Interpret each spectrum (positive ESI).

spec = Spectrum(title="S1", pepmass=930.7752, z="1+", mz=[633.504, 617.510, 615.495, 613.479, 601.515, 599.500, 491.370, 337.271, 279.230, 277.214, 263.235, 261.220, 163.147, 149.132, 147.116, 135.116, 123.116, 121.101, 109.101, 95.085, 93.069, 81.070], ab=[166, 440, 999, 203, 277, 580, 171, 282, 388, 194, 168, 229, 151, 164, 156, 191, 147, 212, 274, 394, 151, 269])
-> Ion formula probably C57H102NO8+. Retention time: 769 s. Energy setting: 27.

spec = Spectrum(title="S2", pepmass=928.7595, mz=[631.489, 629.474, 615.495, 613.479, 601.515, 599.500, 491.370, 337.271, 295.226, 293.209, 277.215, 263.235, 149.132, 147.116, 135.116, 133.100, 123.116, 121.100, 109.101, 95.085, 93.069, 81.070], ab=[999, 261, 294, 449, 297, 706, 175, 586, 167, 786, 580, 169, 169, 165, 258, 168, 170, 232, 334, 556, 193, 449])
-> Ion formula probably C57H102NO8+. Retention time: 770 s. Energy setting: 27.

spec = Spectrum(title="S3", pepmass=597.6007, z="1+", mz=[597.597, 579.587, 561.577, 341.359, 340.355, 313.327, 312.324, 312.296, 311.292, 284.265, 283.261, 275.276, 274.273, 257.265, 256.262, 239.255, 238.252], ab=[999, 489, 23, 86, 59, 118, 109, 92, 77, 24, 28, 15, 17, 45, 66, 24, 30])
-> Mass differences fit H2O to 579.587. Lipid Cer 38:0;O2 (C38H77NO3, [M+H]+); chains and positions are not fixed. What was isolated is the M+1 isotope of that ion. (p = 0.92). Retention time: 770 s. Energy setting: 27.

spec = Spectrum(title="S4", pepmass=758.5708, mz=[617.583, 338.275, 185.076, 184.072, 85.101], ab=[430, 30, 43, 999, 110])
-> Ion C42H81NO8P+, likely [M+H]+ of C42H80NO8P; structure open. Class: Glycerophospholipids. (p = 0.89) The spectrum may be mixed. Retention time: 770 s. Energy setting: 27.

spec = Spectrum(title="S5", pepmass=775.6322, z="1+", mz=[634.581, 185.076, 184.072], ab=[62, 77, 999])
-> Probably SM 38:1;O3, C43H88N2O7P, as [M]+. (p = 0.85). Retention time: 770 s. Energy setting: 27.

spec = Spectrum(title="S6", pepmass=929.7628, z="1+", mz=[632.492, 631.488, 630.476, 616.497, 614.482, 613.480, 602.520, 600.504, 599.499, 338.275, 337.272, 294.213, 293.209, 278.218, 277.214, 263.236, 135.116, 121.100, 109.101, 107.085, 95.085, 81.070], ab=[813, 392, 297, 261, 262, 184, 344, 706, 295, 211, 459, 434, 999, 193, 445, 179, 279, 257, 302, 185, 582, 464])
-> The ion is C57H102NO8+. Class: Glycerolipids. What was isolated is the M+1 isotope of that ion. (p = 0.94). Retention time: 770 s. Energy setting: 27.

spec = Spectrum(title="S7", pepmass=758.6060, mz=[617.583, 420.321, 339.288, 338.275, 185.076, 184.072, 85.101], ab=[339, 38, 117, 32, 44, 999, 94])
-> Mass differences fit C2H8NO4P to 617.583. The ion is C43H85NO7P+. Class: Glycerophospholipids. This scan alone may not settle the call. (p = 0.97). Retention time: 772 s. Energy setting: 27.

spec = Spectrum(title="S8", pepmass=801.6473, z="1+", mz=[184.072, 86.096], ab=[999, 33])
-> Ion formula probably C45H90N2O7P+. This ion alone may not settle the call. (p = 0.55). Retention time: 772 s. Energy setting: 27.

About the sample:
Sample origin: Helicoverpa armigera
Mass spectrometer: Thermo Fusion Tribrid Orbitrap
Run details: medium: artificial diet; method: positive mode; material: whole larvae; time: mid response (12-24 h); treatment: artificial diet with rCanPI-7 protease inhibitor; sample source: Mid
Dataset: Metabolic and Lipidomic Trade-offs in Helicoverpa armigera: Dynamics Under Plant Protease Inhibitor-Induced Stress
